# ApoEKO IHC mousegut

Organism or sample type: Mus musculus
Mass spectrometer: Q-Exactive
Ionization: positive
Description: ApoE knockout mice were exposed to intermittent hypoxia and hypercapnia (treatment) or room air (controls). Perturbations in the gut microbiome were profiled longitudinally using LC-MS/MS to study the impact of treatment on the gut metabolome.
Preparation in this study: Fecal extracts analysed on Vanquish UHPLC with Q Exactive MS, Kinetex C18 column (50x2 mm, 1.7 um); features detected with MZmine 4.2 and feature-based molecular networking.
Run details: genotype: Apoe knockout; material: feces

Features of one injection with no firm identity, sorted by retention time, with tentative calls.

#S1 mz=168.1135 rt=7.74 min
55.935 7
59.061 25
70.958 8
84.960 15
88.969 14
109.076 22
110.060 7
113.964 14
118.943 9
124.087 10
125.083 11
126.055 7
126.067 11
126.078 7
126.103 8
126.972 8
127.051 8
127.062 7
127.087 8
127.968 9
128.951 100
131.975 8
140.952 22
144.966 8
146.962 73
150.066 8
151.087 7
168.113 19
Composition C8H14N3O+; not identified further. A better scan would help confirm this. Much of the strong signal is not assigned to this ion.

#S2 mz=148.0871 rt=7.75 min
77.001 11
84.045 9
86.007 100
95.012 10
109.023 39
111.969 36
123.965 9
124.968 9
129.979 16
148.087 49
Composition C8H10N3+; not identified further. Another ion of the same compound would help confirm this. Much of the strong signal is not assigned to this ion.

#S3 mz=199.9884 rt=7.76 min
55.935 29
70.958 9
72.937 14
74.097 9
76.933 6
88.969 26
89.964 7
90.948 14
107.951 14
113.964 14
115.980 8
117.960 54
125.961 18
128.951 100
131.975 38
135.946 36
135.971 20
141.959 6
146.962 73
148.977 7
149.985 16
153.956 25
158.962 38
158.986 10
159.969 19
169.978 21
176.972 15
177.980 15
Likely inorganic or metal-containing ion.

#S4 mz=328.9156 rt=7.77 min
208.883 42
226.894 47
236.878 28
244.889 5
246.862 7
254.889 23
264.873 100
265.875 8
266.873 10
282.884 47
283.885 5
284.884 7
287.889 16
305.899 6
Likely inorganic or metal-containing ion.

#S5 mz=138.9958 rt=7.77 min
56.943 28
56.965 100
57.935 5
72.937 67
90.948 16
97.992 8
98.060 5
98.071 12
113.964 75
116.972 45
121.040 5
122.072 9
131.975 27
Likely inorganic or metal-containing ion.

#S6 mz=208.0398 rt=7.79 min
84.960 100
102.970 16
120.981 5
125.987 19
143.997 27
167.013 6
Likely calcium adduct ion: CaC7H10N3O2+.

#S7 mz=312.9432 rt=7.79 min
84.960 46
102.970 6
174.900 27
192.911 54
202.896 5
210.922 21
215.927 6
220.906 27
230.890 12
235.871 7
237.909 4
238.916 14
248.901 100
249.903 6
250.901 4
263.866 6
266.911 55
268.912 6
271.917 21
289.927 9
Likely inorganic or metal-containing ion.

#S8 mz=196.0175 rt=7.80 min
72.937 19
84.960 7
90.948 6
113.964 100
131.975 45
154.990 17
Likely inorganic or metal-containing ion.

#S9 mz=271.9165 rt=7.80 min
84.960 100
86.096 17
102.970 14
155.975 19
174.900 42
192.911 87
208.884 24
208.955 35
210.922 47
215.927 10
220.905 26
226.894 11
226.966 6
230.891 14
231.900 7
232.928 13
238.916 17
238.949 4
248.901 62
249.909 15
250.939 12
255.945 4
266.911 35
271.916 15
Likely inorganic or metal-containing ion.

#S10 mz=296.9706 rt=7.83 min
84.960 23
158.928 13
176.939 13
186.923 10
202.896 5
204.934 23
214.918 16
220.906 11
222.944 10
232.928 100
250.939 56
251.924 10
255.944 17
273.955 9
Likely inorganic or metal-containing ion.

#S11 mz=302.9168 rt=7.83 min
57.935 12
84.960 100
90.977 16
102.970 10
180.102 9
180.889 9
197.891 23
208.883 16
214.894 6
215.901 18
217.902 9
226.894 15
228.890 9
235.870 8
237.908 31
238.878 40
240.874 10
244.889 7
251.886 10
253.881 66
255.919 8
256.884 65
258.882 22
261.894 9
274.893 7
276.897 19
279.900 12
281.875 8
Likely inorganic or metal-containing ion.

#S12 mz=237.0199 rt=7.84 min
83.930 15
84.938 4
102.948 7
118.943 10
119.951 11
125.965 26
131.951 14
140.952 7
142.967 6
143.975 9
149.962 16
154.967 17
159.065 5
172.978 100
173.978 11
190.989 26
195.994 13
Likely inorganic or metal-containing ion.

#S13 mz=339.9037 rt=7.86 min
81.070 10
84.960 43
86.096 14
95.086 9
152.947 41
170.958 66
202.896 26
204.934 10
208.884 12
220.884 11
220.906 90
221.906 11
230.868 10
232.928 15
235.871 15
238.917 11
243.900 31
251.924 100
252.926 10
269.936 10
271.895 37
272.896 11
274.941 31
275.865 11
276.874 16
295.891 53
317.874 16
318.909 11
Likely inorganic or metal-containing ion.

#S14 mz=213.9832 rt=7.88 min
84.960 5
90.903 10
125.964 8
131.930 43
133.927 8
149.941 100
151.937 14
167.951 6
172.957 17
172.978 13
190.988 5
Likely inorganic or metal-containing ion.

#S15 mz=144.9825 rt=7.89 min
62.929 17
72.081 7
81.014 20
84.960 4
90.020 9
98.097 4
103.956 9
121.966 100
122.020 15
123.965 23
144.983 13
Likely inorganic or metal-containing ion.

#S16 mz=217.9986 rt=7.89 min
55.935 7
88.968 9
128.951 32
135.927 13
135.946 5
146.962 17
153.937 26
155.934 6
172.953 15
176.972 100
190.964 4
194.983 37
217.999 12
Likely inorganic or metal-containing ion.

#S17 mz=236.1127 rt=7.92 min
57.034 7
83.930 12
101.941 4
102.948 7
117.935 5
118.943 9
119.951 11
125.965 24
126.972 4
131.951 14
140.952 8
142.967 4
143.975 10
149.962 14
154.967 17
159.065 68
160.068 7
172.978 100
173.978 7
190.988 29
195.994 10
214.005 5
Composition C9H18NO6+; not identified further. Much of the strong signal is not assigned to this ion.

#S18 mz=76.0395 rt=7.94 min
58.029 30 C2H4NO+
58.066 12
60.045 2
76.040 100 C2H6NO2+ (precursor)
[M+H]+ of C2H5NO2; best candidate, uncertain: Glycine, NCC(=O)O. Likely class: Carboxylic acids and derivatives.
Chance of each structure for C2H5NO2 [M+H]+: Glycine, NCC(=O)O 0.60 | something else 0.40

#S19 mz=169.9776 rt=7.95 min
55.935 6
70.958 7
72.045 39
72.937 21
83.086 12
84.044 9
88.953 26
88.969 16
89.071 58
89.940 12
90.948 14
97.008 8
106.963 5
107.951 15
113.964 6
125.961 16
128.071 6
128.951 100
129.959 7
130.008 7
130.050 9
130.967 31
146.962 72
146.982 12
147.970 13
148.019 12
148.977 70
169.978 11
Likely inorganic or metal-containing ion.
